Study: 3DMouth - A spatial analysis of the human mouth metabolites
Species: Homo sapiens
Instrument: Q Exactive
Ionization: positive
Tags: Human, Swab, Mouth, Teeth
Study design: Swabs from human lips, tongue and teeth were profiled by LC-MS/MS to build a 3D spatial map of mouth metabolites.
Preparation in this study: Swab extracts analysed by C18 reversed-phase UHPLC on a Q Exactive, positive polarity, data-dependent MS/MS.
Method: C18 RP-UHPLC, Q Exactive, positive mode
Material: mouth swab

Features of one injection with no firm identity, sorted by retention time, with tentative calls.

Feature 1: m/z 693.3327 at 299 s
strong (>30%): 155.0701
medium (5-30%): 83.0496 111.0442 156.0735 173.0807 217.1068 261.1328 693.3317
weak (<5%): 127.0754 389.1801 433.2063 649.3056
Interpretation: C32H53O16+; most likely C32H52O16 as [M+H]+. No structure assigned.
Peaks:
  83.0496 C5H7O+
  111.0442 C6H7O2+
  127.0754 C7H11O2+
  217.1068 C10H17O5+
  261.1328 C12H21O6+
  389.1801 C18H29O9+
  433.2063 C20H33O10+
  649.3056 C30H49O15+ (loss of C2H4O)
  693.3317 C32H53O16+ (precursor)

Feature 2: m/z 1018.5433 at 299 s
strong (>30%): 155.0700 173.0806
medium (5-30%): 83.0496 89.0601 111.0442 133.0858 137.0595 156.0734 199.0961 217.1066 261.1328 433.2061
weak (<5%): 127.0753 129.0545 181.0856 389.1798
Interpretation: Ion formula probably C46H84NO23+.
Peaks:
  83.0496 C5H7O+
  89.0601 C4H9O2+
  111.0442 C6H7O2+
  127.0753 C7H11O2+
  129.0545 C6H9O3+
  137.0595 C8H9O2+
  181.0856 C10H13O3+
  199.0961 C10H15O4+
  217.1066 C10H17O5+
  261.1328 C12H21O6+

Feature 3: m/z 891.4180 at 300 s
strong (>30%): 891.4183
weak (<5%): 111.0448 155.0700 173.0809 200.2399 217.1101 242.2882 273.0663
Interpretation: Ion formula probably C40H68NaO20+. Another ion of the same compound would help confirm this.
Peaks:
  111.0448 C6H7O2+
  217.1101 C10H17O5+
  891.4183 C40H68NaO20+ (precursor)

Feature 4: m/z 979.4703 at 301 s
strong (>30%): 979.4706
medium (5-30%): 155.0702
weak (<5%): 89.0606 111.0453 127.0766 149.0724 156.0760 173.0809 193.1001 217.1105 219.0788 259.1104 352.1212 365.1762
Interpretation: Ion formula probably C44H76NaO22+. Another ion of the same compound would help confirm this.
Peaks:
  89.0606 C4H9O2+
  111.0453 C6H7O2+
  127.0766 C7H11O2+
  217.1105 C10H17O5+
  979.4706 C44H76NaO22+ (precursor)

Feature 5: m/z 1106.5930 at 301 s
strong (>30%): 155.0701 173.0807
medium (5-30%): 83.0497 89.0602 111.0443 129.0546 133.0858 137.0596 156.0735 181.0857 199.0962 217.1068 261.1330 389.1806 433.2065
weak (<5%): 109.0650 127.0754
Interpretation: C50H92NO25+; most likely C50H88O25 as [M+NH4]+. No structure assigned.
Peaks:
  83.0497 C5H7O+
  89.0602 C4H9O2+
  109.0650 C7H9O+
  111.0443 C6H7O2+
  127.0754 C7H11O2+
  129.0546 C6H9O3+
  137.0596 C8H9O2+
  181.0857 C10H13O3+
  199.0962 C10H15O4+
  217.1068 C10H17O5+
  261.1330 C12H21O6+

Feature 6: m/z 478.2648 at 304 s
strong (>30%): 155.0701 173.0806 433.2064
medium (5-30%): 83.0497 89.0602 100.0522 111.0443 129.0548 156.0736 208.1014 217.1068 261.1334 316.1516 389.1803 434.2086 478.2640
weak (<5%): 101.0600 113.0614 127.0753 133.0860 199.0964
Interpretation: C22H40NO10+; most likely C22H36O10 as [M+NH4]+. No structure assigned. A better scan would help confirm this.
Peaks:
  83.0497 C5H7O+
  89.0602 C4H9O2+
  101.0600 C5H9O2+
  111.0443 C6H7O2+
  113.0614 C6H9O2+
  127.0753 C7H11O2+
  129.0548 C6H9O3+
  199.0964 C10H15O4+
  217.1068 C10H17O5+
  261.1334 C12H21O6+
  389.1803 C18H29O9+ (loss of C4H11NO)
  433.2064 C20H33O10+ (loss of C2H7N)
  478.2640 C22H40NO10+ (precursor)

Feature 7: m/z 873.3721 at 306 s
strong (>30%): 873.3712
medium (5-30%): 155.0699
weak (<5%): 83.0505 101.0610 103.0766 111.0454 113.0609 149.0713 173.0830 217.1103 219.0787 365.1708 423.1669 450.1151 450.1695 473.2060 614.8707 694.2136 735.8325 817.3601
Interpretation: Ion formula probably C39H62NaO20+. Another ion of the same compound would help confirm this.
Peaks:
  83.0505 C5H7O+
  101.0610 C5H9O2+
  103.0766 C5H11O2+
  111.0454 C6H7O2+
  113.0609 C6H9O2+
  217.1103 C10H17O5+
  219.0787 C14H12NaO+
  365.1708 C21H26NaO4+
  873.3712 C39H62NaO20+ (precursor)

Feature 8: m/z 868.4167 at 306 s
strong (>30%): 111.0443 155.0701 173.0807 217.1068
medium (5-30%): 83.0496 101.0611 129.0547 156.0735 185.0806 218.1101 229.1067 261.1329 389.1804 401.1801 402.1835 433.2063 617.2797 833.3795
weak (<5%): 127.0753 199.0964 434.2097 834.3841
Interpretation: Ion formula probably C39H66NO20+.
Peaks:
  83.0496 C5H7O+
  101.0611 C5H9O2+
  111.0443 C6H7O2+
  127.0753 C7H11O2+
  129.0547 C6H9O3+
  185.0806 C9H13O4+
  199.0964 C10H15O4+
  217.1068 C10H17O5+
  229.1067 C11H17O5+
  261.1329 C12H21O6+
  617.2797 C29H45O14+
  833.3795 C39H61O19+ (loss of H2O + NH3)
  834.3841 C38H60NO19+ (loss of CH6O)
